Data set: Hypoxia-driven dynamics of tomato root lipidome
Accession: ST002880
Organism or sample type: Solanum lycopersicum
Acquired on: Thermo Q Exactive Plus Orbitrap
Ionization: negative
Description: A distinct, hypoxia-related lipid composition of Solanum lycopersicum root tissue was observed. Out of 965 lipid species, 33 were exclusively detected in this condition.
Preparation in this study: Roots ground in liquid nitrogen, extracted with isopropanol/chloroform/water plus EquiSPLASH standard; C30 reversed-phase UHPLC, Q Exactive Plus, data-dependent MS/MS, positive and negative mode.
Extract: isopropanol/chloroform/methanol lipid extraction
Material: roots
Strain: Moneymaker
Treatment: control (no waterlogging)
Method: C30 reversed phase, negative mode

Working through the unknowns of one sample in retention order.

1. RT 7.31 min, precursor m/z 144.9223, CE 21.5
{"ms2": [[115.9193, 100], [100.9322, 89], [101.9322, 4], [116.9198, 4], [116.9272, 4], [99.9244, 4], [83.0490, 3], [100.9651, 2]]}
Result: Reads as inorganic or metal-containing ion.

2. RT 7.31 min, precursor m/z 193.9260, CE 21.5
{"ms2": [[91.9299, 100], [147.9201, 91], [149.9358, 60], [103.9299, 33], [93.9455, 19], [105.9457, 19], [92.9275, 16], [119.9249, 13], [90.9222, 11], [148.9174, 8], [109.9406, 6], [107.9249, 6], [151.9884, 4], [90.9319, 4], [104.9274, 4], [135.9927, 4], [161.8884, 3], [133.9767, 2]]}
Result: Reads as inorganic or metal-containing ion.

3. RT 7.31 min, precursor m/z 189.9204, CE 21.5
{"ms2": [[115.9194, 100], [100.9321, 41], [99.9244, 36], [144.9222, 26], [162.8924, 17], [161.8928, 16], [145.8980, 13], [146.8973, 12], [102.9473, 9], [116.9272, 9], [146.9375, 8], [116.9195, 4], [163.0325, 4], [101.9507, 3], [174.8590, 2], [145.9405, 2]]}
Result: Reads as inorganic or metal-containing ion.

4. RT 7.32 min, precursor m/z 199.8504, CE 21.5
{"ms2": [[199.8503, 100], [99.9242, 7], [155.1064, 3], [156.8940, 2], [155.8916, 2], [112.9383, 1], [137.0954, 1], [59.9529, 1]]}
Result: Reads as inorganic or metal-containing ion.

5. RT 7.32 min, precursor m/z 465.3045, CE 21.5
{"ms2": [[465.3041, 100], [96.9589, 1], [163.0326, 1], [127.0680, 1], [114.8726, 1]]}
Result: Best ion formula, uncertain: C27H45O4S-.

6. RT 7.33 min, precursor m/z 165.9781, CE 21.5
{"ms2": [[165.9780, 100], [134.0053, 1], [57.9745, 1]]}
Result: Reads as inorganic or metal-containing ion. A better scan would help confirm this.

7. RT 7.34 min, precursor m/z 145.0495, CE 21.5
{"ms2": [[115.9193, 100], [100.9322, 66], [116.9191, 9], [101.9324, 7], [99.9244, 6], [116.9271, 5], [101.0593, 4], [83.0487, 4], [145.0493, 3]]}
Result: Reads as inorganic or metal-containing ion. The spectrum may be mixed.

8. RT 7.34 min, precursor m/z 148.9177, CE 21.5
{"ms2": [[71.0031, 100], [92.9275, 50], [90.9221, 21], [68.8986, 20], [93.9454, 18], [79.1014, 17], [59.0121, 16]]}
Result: Reads as inorganic or metal-containing ion. A better scan would help confirm this.

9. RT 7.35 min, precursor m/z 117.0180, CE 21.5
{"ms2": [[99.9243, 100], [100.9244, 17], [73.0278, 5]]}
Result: Reads as inorganic or metal-containing ion. The spectrum may be mixed.

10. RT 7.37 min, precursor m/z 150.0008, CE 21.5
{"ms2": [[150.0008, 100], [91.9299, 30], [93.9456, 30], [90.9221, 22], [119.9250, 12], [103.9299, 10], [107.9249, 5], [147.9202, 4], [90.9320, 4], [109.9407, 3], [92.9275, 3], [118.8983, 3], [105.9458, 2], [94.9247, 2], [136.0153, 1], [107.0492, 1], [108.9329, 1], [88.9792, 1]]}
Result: Reads as inorganic or metal-containing ion. The spectrum may be mixed.

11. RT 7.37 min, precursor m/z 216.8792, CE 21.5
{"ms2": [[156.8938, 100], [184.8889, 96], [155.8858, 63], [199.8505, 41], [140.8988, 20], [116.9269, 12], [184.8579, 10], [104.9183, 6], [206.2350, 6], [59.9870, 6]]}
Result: Reads as inorganic or metal-containing ion.

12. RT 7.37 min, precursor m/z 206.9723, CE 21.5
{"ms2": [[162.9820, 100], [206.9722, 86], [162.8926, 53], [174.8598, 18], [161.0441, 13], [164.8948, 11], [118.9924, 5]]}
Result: Reads as inorganic or metal-containing ion.

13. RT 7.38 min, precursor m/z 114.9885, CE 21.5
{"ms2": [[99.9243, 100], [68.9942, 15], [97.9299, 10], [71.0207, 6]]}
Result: Reads as inorganic or metal-containing ion. A better scan would help confirm this. The spectrum may be mixed.

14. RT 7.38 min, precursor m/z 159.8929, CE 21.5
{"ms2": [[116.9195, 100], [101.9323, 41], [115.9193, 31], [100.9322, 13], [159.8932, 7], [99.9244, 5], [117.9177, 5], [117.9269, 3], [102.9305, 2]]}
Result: Reads as inorganic or metal-containing ion. The spectrum may be mixed.

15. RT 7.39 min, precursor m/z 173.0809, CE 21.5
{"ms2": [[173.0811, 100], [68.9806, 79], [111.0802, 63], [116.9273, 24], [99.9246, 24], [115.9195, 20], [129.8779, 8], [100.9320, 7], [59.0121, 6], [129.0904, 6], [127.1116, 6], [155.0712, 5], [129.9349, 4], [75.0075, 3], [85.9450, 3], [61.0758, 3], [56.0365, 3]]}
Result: Reads as inorganic or metal-containing ion. A better scan would help confirm this.
